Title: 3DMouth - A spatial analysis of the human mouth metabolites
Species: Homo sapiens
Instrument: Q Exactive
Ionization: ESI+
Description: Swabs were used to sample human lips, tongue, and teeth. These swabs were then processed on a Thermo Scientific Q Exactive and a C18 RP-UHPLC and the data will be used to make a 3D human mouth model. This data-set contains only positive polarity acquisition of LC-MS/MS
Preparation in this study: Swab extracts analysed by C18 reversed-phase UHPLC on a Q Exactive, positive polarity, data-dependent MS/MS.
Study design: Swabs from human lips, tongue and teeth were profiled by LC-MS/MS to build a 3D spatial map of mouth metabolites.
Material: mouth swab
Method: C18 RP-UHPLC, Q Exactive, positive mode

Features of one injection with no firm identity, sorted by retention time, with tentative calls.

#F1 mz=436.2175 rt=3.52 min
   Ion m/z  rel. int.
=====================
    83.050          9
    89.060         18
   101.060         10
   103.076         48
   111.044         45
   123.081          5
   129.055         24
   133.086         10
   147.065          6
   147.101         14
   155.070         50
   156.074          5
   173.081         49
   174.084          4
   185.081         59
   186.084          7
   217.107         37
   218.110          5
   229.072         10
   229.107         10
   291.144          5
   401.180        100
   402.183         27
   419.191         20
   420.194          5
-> Ion C19H34NO10+, likely [M+NH4]+ of C19H30O10; structure open.
Peak assignments: m/z 419.191 C19H31O10+ loss of NH3 | m/z 401.180 C19H29O9+ loss of H2O + NH3 | m/z 291.144 C13H23O7+ | m/z 229.107 C11H17O5+ | m/z 229.072 C10H13O6+ | m/z 217.107 C10H17O5+ | m/z 185.081 C9H13O4+ | m/z 173.081 C8H13O4+ | m/z 155.070 C8H11O3+ | m/z 147.101 C7H15O3+ | m/z 147.065 C6H11O4+ | m/z 129.055 C6H9O3+ | m/z 123.081 C8H11O+ | m/z 111.044 C6H7O2+ | m/z 103.076 C5H11O2+ | m/z 101.060 C5H9O2+ | m/z 89.060 C4H9O2+ | m/z 83.050 C5H7O+

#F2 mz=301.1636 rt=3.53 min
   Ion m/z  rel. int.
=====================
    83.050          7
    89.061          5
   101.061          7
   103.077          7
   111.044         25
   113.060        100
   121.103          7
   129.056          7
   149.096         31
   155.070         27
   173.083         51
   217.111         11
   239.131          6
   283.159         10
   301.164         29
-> Small ions: 121.103 C9H13+, 103.077 C5H11O2+, 101.061 C5H9O2+, 89.061 C4H9O2+, 83.050 C5H7O+.

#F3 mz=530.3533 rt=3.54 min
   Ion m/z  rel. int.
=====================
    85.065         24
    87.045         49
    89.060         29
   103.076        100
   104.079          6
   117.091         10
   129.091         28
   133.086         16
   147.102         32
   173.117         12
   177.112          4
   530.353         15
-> [M+NH4]+ of C24H48O11; best candidate, uncertain: C=CCOCCOCCOCCOCCOCCOCCOCCOCCOCCOCCOC.
Chance of each structure for C24H48O11 [M+NH4]+: C=CCOCCOCCOCCOCCOCCOCCOCCOCCOCCOCCOC (0.53) | C=COCCCOCCOCCOCCOCCOCCOCCOCCOCCOCCOC (0.03) | something else (0.44)
Peak assignments: m/z 530.353 precursor | m/z 177.112 C8H17O4+ | m/z 173.117 C9H17O3+ | m/z 147.102 C7H15O3+ | m/z 129.091 C7H13O2+ | m/z 117.091 C6H13O2+ | m/z 103.076 C5H11O2+ | m/z 89.060 C4H9O2+ | m/z 87.045 C4H7O2+ | m/z 85.065 C5H9O+

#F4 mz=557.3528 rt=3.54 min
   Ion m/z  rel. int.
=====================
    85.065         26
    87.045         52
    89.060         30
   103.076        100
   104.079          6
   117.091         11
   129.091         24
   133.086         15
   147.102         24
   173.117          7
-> [M+H]+ of C26H52O12; best candidate, uncertain: C=CCOCCOCCOCCOCCOCCOCCOCCOCCOCCOCCOCCOC. Likely class: Organooxygen compounds.
Chance of each structure for C26H52O12 [M+H]+: C=CCOCCOCCOCCOCCOCCOCCOCCOCCOCCOCCOCCOC (0.61) | COCCOCCOCCOCCOCCOCCOCCOCCOCCOCCOC1CCCCO1 (0.06) | C=COCCCOCCOCCOCCOCCOCCOCCOCCOCCOCCOCCOC (0.03) | something else (0.30)
Peak assignments: m/z 173.117 C9H17O3+ | m/z 147.102 C7H15O3+ | m/z 129.091 C7H13O2+ | m/z 117.091 C6H13O2+ | m/z 103.076 C5H11O2+ | m/z 89.060 C4H9O2+ | m/z 87.045 C4H7O2+ | m/z 85.065 C5H9O+

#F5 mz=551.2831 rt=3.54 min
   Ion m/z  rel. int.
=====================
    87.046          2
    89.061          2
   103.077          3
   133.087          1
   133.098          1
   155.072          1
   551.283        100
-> Ion C24H48KO11+, likely [M+K]+ of C24H48O11; structure open. Another ion of the same compound would help confirm this.
Peak assignments: m/z 551.283 precursor | m/z 103.077 C5H11O2+ | m/z 89.061 C4H9O2+ | m/z 87.046 C4H7O2+

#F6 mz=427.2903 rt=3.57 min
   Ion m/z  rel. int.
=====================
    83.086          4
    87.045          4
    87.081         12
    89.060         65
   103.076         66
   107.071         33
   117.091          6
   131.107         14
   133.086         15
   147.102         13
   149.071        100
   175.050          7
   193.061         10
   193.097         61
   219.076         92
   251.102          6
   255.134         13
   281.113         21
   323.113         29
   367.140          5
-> Tentative composition C20H43O9+. Some main peaks are unassigned, so the spectrum may be mixed.

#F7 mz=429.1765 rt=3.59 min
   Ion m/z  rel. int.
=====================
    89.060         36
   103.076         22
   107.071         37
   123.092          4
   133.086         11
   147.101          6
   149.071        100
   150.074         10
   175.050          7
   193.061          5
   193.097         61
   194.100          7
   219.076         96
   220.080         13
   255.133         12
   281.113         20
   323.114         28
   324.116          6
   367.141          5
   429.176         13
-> Tentative composition C21H25N4O6+.
Chance of each structure for C21H24N4O6 [M+H]+: Cc1ccc(NC(=O)Nc2ccc(C)c(NC(=O)OCCOCCO)c2)cc1N=C=O (in silico) (0.14) | something else (0.86)
Peak assignments: m/z 429.176 precursor | m/z 367.141 C19H19N4O4+ loss of C2H6O2 | m/z 323.114 C17H15N4O3+ | m/z 281.113 C13H17N2O5+ | m/z 255.133 C12H19N2O4+ | m/z 219.076 C11H11N2O3+ | m/z 193.097 C10H13N2O2+ | m/z 193.061 C9H9N2O3+ | m/z 175.050 C9H7N2O2+ | m/z 149.071 C8H9N2O+ | m/z 147.101 C7H15O3+ | m/z 123.092 C7H11N2+ | m/z 107.071 C4H11O3+ | m/z 103.076 C5H11O2+

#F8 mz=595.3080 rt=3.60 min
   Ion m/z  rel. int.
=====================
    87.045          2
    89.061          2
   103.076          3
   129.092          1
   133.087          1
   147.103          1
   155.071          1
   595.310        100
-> Ion C26H52KO12+, likely [M+K]+ of C26H52O12; structure open. Another ion of the same compound would help confirm this.
Peak assignments: m/z 595.310 precursor | m/z 155.071 C8H11O3+ | m/z 147.103 C7H15O3+ | m/z 129.092 C7H13O2+ | m/z 103.076 C5H11O2+ | m/z 89.061 C4H9O2+ | m/z 87.045 C4H7O2+
